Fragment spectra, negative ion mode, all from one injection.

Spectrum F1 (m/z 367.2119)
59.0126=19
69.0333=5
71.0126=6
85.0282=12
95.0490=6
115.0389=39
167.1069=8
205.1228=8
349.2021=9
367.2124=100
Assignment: Low-mass fragments fit 167.1069 C10H15O2-, 115.0389 C5H7O3-, 85.0282 C4H5O2-, 71.0126 C3H3O2-, 59.0126 C2H3O2-. Formula: undetermined. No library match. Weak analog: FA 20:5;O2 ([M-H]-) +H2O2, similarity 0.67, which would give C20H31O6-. Observed at 2.3 min. Collision energy 35.

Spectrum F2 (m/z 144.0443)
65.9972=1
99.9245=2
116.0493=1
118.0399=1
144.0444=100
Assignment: Composition C9H6NO-; not identified further. A better scan would help confirm this. Observed at 2.3 min. Collision energy 35.

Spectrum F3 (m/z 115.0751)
59.0126=10 <C2H3O2->
69.0048=2
71.0128=2 <C3H3O2->
71.0490=7 <C4H7O->
73.1068=2
79.9642=2
97.9304=3
101.9553=2
106.8931=2
115.0752=100 <precursor>
Assignment: Ion C6H11O2-, likely [M-H]- of C6H12O2; structure open. The spectrum may be mixed. Observed at 2.4 min. Collision energy 35.
Candidates for C6H12O2 [M-H]-, with the chance of each: Cyclohexane-1,2-diol, OC1CCCCC1O 0.13 | Butyl acetate, CCCCOC(C)=O 0.04 | 4-methylpent-2-ene-1,2-diol, CC(C)C=C(O)CO 0.04 | something else 0.79

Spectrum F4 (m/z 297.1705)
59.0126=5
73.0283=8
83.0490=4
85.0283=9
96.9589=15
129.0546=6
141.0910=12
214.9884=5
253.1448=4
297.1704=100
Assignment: Low-mass fragments fit 141.0910 C8H13O2-, 129.0546 C6H9O3-, 85.0283 C4H5O2-, 73.0283 C3H5O2-, 59.0126 C2H3O2-. Formula: undetermined. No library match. Observed at 2.4 min. Collision energy 35.

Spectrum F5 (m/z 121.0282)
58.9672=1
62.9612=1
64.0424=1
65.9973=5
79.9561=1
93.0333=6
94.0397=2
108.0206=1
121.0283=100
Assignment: Losses from the precursor: CO to 93.0333. Formula: undetermined. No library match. Observed at 2.4 min. Collision energy 35.

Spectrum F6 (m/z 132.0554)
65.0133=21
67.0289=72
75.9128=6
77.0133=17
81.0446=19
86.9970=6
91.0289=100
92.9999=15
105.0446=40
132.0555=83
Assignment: Losses from the precursor: HCN to 105.0446. Low-mass fragments fit 105.0446 C6H5N2-, 91.0289 C5H3N2-. Formula: undetermined. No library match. Observed at 2.5 min. Collision energy 35.

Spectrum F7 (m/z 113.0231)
57.0333=22 <C3H5O->
68.9945=13
83.0126=4 <C4H3O2->
84.0204=15
85.0282=100 <C4H5O2->
113.0233=18 <precursor>
Assignment: Ion C5H5O3-, likely [M-H]- of C5H6O3; structure open. Observed at 2.6 min. Collision energy 35.
Candidates for C5H6O3 [M-H]-, with the chance of each: CC1=C(O)C(=O)CO1 0.33 | 2-methyloxolane-3,4-dione, CC1OCC(=O)C1=O 0.06 | 3-hydroxy-2H-pyran-5-one, O=C1C=C(O)COC1 0.04 | something else 0.57

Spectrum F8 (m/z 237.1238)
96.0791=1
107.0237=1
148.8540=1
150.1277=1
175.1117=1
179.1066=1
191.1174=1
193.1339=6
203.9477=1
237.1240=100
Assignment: Losses from the precursor: CH2O2 to 191.1174. Low-mass fragments fit 150.1277 C10H16N-. Formula: undetermined. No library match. Observed at 2.6 min. Collision energy 35.

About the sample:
Mass spectrometer: Q Exactive
Preparation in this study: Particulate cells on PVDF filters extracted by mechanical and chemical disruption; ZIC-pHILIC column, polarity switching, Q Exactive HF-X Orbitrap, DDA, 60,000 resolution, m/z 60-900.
Run details: material: marine particulate matter on filter; latitude and longitude as deposited: 48.15 N, 123.01 W; treatment: 13C7,15N-labelled homarine; setting: Puget Sound seawater, 8 m depth, summer; method: HILIC negative mode DDA; dose: 90 nM; time: 96 hours
Dataset: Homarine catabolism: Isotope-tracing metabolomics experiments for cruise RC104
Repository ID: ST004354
